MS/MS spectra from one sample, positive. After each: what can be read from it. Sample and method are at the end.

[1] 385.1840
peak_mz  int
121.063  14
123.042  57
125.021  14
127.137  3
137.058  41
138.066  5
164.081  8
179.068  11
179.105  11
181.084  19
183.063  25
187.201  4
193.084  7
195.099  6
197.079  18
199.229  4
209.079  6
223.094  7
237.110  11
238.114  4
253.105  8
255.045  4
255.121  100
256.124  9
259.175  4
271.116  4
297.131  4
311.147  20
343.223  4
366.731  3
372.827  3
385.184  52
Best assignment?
Tentative composition C17H30NaO8+. Estimated probability 0.60. Retention time: 10.1 min.
Peaks: 121.063: C6H10NaO+; 123.042: C5H8NaO2+; 125.021: C4H6NaO3+; 137.058: C6H10NaO2+; 179.068: C8H12NaO3+; 179.105: C9H16NaO2+; 181.084: C8H14NaO3+; 183.063: C7H12NaO4+; 193.084: C9H14NaO3+; 195.099: C9H16NaO3+; 197.079: C8H14NaO4+; 209.079: C9H14NaO4+; 223.094: C10H16NaO4+; 237.110: C11H18NaO4+; 253.105: C11H18NaO5+; 255.121: C11H20NaO5+; 311.147: C14H24NaO6+; 385.184: C17H30NaO8+ precursor

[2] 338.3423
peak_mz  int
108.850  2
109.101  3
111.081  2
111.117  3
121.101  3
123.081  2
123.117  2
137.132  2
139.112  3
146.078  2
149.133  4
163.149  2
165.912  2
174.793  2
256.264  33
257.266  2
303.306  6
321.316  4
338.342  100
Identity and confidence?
Likely formula C22H43NO ([M+H]+, ion C22H44NO+). Estimated probability 0.92. Retention time: 8.8 min.
Peaks: 109.101: C8H13+; 111.081: C7H11O+; 111.117: C8H15+; 121.101: C9H13+; 123.081: C8H11O+; 123.117: C9H15+; 137.132: C10H17+; 139.112: C9H15O+; 149.133: C11H17+; 163.149: C12H19+; 256.264: C16H34NO+; 303.306: C22H39+; 321.316: C22H41O+; 338.342: C22H44NO+ precursor

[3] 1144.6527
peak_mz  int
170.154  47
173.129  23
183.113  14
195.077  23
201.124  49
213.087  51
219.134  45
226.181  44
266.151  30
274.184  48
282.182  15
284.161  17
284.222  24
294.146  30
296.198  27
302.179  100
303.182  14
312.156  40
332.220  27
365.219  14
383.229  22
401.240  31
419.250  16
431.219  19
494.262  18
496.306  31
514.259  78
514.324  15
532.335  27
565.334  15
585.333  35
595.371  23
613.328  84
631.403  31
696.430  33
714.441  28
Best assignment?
Small ions: 173.129 C8H17N2O2+, 170.154 C10H20NO+. Retention time: 7.9 min.

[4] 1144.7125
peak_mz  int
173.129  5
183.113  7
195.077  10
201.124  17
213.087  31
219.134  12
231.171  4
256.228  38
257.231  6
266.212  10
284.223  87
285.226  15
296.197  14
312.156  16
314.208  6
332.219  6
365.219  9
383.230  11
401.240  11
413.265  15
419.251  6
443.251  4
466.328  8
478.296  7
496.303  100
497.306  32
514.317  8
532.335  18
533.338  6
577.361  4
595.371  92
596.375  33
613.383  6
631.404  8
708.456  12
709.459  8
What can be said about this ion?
Tentative composition C54H98N9O17+. Another ion of the same compound would help confirm this. Estimated probability 0.68. Retention time: 7.0 min.
Peaks: 173.129: C8H17N2O2+; 183.113: C9H15N2O2+; 195.077: C9H11N2O3+; 201.124: C9H17N2O3+; 213.087: C9H13N2O4+; 219.134: C9H19N2O4+; 231.171: C11H23N2O3+; 256.228: C15H30NO2+; 266.212: C16H28NO2+; 284.223: C16H30NO3+; 296.197: C15H26N3O3+

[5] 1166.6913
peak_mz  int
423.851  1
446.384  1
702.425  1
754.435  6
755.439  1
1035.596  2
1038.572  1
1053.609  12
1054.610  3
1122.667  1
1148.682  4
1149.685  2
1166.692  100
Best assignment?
Likely formula C54H97N9O17 ([M+Na]+, ion C54H97N9NaO17+). Estimated probability 0.73. Retention time: 6.9 min.
Peaks: 1148.682: C54H95N9NaO16+; 1166.692: C54H97N9NaO17+ precursor

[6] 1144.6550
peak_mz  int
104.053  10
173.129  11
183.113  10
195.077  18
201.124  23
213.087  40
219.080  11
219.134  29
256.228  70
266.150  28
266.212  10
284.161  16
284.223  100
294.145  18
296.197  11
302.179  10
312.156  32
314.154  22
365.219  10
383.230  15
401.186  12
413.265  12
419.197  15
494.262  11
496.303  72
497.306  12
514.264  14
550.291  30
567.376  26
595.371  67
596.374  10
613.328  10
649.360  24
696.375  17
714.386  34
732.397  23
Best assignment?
Small ions: 173.129 C8H17N2O2+. Retention time: 7.9 min.

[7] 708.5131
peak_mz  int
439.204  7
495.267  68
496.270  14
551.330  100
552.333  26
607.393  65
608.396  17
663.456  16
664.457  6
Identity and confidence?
Losses from the precursor: C2H7N to 663.456. Candidate ion formulas, none certain: C51H66NO+ (66% of fragment height). Retention time: 8.6 min.

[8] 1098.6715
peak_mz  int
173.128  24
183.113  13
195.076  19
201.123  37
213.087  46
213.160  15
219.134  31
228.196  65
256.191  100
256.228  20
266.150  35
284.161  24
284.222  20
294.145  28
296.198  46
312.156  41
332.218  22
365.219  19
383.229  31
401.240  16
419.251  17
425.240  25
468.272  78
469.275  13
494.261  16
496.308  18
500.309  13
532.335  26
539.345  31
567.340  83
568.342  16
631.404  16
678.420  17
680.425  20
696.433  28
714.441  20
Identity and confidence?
Small ions: 173.128 C8H17N2O2+. Retention time: 7.8 min.

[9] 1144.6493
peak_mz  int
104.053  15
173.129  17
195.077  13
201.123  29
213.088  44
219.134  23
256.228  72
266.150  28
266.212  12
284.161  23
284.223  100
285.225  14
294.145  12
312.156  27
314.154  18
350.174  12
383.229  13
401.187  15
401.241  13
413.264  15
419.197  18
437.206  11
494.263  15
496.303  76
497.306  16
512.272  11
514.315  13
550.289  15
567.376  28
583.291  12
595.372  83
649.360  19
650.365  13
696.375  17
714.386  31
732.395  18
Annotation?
Small ions: 173.129 C8H17N2O2+. Retention time: 7.9 min.

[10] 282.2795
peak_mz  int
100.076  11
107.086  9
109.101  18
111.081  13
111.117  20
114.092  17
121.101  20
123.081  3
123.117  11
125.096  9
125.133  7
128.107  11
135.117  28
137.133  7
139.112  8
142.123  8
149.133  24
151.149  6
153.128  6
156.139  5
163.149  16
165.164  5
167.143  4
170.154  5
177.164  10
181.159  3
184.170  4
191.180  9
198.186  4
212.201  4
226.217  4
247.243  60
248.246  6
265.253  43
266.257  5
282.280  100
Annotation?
Tentatively the lipid FA 18:1 amide (C18H35NO, [M+H]+). Estimated probability 0.53. Retention time: 8.2 min.
Peaks: 100.076: C5H10NO+; 107.086: C8H11+; 109.101: C8H13+; 111.081: C7H11O+; 111.117: C8H15+; 114.092: C6H12NO+; 121.101: C9H13+; 123.081: C8H11O+; 123.117: C9H15+; 125.096: C8H13O+; 125.133: C9H17+; 128.107: C7H14NO+; 135.117: C10H15+; 137.133: C10H17+; 139.112: C9H15O+; 142.123: C8H16NO+; 149.133: C11H17+; 151.149: C11H19+; 153.128: C10H17O+; 156.139: C9H18NO+; 165.164: C12H21+; 167.143: C11H19O+; 170.154: C10H20NO+; 181.159: C12H21O+; 184.170: C11H22NO+; 198.186: C12H24NO+; 212.201: C13H26NO+; 226.217: C14H28NO+; 247.243: C18H31+; 265.253: C18H33O+; 282.280: C18H36NO+ precursor

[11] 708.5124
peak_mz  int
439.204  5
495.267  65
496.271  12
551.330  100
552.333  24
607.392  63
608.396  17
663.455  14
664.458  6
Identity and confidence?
Losses from the precursor: C2H7N to 663.455. Candidate ion formulas, none certain: C44H71NO4P+ (70% of fragment height). Retention time: 8.6 min.

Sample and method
Source: Methylibium sp. CF468
Instrument: Q Exactive
Preparation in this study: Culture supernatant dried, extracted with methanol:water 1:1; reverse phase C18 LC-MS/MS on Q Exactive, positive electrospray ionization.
Extract: methanol-water (1:1)
Material: culture supernatant
Medium: R2A
Strain: Methylibium sp. CF468
Method: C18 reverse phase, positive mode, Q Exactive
Study: Populus trees 153 microbial isolates
Keywords: Populus tree, Plant-microbiome
